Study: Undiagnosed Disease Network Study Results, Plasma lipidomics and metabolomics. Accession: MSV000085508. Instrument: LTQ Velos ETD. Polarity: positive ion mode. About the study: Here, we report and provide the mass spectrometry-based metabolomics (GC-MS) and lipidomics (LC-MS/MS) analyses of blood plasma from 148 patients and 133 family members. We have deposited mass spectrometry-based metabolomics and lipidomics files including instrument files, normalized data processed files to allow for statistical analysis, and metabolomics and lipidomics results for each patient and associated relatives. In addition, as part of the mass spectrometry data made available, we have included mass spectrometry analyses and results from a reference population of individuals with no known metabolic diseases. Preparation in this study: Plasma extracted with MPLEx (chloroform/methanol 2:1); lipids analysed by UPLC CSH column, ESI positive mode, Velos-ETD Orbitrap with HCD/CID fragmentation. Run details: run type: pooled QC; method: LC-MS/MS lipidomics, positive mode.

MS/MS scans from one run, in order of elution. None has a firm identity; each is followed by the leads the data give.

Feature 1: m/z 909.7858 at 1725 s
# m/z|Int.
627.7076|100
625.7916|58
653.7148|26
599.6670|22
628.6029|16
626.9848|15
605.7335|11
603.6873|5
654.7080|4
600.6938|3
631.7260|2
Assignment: Composition C57H106NaO6+; not identified further. This scan alone may not settle the call.

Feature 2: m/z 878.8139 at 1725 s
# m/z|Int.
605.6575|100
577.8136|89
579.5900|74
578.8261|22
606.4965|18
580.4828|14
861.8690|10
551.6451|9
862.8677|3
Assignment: Tentative composition C55H108NO6+.

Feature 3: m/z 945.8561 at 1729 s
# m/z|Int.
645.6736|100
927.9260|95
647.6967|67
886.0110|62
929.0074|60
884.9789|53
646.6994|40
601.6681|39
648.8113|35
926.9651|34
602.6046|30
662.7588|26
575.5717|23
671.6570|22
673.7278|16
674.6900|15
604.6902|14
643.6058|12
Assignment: Tentative composition C59H113N2O6+. This ion alone may not settle the call.

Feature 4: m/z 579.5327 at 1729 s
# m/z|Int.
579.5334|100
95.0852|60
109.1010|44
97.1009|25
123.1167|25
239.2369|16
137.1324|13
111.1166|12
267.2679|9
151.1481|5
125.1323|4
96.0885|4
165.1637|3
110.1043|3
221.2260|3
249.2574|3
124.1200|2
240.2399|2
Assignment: Tentative composition C37H71O4+.
Peak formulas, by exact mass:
- 95.0852 C7H11+
- 97.1009 C7H13+
- 109.1010 C8H13+
- 111.1166 C8H15+
- 123.1167 C9H15+
- 125.1323 C9H17+
- 137.1324 C10H17+
- 151.1481 C11H19+
- 165.1637 C12H21+
- 221.2260 C16H29+
- 239.2369 C16H31O+
- 249.2574 C18H33+
- 267.2679 C18H35O+
- 579.5334 precursor

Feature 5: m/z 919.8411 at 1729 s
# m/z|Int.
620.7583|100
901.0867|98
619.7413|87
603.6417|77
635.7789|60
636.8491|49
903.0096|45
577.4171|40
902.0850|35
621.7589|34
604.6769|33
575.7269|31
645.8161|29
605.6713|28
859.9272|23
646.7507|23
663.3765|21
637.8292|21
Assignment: Tentative composition C57H111N2O6+. This ion alone may not settle the call.

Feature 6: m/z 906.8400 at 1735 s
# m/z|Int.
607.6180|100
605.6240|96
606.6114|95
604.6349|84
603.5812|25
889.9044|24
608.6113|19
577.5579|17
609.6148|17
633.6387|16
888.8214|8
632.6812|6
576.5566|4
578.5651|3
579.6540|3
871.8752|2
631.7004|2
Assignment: Tentative composition C57H110NO6+. What was isolated is the M+2 isotope of that ion.

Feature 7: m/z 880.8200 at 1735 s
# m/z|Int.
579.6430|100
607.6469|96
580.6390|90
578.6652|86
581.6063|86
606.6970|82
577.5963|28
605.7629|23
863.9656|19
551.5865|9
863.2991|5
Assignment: Tentative composition C55H108NO6+. What was isolated is the M+2 isotope of that ion.

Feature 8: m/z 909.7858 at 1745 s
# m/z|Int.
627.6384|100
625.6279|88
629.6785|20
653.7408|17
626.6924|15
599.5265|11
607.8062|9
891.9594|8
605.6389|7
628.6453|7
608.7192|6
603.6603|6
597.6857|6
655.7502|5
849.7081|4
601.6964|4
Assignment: Ion C57H106NaO6+, likely [M+Na]+ of C57H106O6; structure open. This scan alone may not settle the call. Estimated probability 0.92.
Peak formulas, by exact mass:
- 599.5265 C36H71O6+
- 627.6384 C42H84NaO+

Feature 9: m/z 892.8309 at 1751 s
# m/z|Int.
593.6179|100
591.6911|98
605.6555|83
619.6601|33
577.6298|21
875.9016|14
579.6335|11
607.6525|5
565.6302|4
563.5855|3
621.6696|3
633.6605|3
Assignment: Composition C56H110NO6+; not identified further. This scan alone may not settle the call.

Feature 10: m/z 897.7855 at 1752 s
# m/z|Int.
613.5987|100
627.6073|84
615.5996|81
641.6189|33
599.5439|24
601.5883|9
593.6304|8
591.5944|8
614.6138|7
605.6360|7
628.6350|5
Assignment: Tentative composition C56H106NaO6+. This scan alone may not settle the call.

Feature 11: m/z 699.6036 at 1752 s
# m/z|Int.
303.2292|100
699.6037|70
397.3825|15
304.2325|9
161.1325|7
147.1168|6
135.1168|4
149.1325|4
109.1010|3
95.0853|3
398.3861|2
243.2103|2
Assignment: [M+Na]+ of C47H80O2; probably SE 29:1/18:2, CCCCCC=CCC=CCCCCCCCC(=O)OC1CCC2(C)C(=CCC3C2CCC2(C)C(C(C)CCC(CC)C(C)C)CCC32)C1 or a near isomer. Estimated probability 0.78.
Chance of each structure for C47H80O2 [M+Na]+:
- SE 29:1/18:2, CCCCCC=CCC=CCCCCCCCC(=O)OC1CCC2(C)C(=CCC3C2CCC2(C)C(C(C)CCC(CC)C(C)C)CCC32)C1: 0.78
- not listed: 0.22
Peak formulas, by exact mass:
- 135.1168 C10H15+
- 147.1168 C11H15+
- 161.1325 C12H17+
- 303.2292 C18H32NaO2+
- 397.3825 C29H49+
- 699.6037 precursor

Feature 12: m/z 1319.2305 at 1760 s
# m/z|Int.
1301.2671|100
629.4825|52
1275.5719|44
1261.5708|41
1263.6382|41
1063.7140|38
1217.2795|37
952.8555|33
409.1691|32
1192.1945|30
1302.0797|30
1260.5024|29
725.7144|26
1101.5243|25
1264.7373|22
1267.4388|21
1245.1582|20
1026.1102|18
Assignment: Tentative composition C90H160NO4+. This ion alone may not settle the call.

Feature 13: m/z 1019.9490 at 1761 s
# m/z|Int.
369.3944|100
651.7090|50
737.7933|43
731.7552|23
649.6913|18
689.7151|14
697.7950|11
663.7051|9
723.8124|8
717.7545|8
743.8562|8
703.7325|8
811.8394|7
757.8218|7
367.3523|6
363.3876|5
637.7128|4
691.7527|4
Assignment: Tentative composition C72H123O2+. This scan alone may not settle the call. Some main peaks are unassigned, so the spectrum may be mixed.

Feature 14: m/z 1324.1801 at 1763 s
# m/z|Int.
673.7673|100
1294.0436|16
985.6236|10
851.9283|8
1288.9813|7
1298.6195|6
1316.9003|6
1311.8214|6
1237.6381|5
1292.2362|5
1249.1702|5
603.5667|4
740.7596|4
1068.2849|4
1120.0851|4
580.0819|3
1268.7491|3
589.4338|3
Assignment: Tentative composition C90H156NaO4+. This ion alone may not settle the call. Some main peaks are unassigned, so the spectrum may be mixed.

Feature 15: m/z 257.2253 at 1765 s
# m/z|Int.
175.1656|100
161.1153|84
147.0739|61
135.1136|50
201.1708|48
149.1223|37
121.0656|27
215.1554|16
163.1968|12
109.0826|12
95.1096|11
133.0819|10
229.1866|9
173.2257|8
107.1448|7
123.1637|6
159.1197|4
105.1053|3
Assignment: Composition C19H29+; not identified further. This scan alone may not settle the call. Some main peaks are unassigned, so the spectrum may be mixed.
